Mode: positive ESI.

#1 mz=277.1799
51.023/0.05 (C4H3+),56.965/0.37
57.070/1.00 (C4H9+),65.039/0.06 (C5H5+)
91.054/0.07 (C7H7+ (loss of C10H18O3)),95.049/0.04 (C6H7O+ (loss of C11H18O2))
115.054/0.06 (C9H7+ (loss of C8H18O3)),179.107/0.26 (C11H15O2+ (loss of C6H10O))
231.995/0.11,235.169/0.34 (C15H23O2+ (loss of C2H2O))
236.071/0.07,236.173/0.06
250.005/0.11,277.180/0.99 (C17H25O3+ precursor)
Call: C17H25O3+; most likely C17H24O3 as [M+H]+. No structure assigned. Estimated probability 0.84. Elutes at 768 s.
Possible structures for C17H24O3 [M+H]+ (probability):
  (2,6-ditert-butyl-4-formylphenyl) acetate, CC(=O)Oc1c(C(C)(C)C)cc(C=O)cc1C(C)(C)C 0.22
  1-(3,5-ditert-butyl-4-hydroxyphenyl)propane-1,2-dione, CC(=O)C(=O)c1cc(C(C)(C)C)c(O)c(C(C)(C)C)c1 0.07
  6,8-ditert-butyl-2-hydroxy-2,3-dihydrochromen-4-one, CC(C)(C)c1cc2c(c(C(C)(C)C)c1)OC(O)CC2=O 0.03
  (2,4-ditert-butyl-6-formylphenyl) acetate, CC(=O)Oc1c(C=O)cc(C(C)(C)C)cc1C(C)(C)C 0.03
  none of these 0.65

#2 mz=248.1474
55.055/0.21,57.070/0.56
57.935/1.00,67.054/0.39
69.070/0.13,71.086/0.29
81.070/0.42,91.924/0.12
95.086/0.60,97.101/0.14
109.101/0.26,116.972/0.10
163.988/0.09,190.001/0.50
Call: Small ions: 109.101 C8H13+, 97.101 C7H13+, 95.086 C7H11+, 81.070 C6H9+, 71.086 C5H11+, 69.070 C5H9+, 67.054 C5H7+, 57.070 C4H9+, 55.055 C4H7+. Elutes at 768 s.

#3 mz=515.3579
56.965/0.17,57.070/1.00 (C4H9+)
89.060/0.71,91.054/0.07 (C7H7+)
91.924/0.09,104.107/0.27
121.065/0.22 (C8H9O+),133.086/0.34
165.091/0.18 (C10H13O2+),177.112/0.07
233.191/0.06 (C16H25O+),277.216/0.08 (C18H29O2+)
403.232/0.17 (C20H35O8+ (loss of C8H16)),515.359/0.61 (C28H51O8+ precursor)
Call: Likely CC(C)(C)CC(C)(C)c1ccc(OCCOCCOCCOCCOCCOCCOCCO)cc1 (C28H50O8, [M+H]+). Class: Benzene and substituted derivatives. Estimated probability 0.73. Elutes at 768 s.
Possible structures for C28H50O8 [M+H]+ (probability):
  CC(C)(C)CC(C)(C)c1ccc(OCCOCCOCCOCCOCCOCCOCCO)cc1 0.73
  none of these 0.27

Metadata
Species: Homo sapiens
MS platform: Q Exactive
Sample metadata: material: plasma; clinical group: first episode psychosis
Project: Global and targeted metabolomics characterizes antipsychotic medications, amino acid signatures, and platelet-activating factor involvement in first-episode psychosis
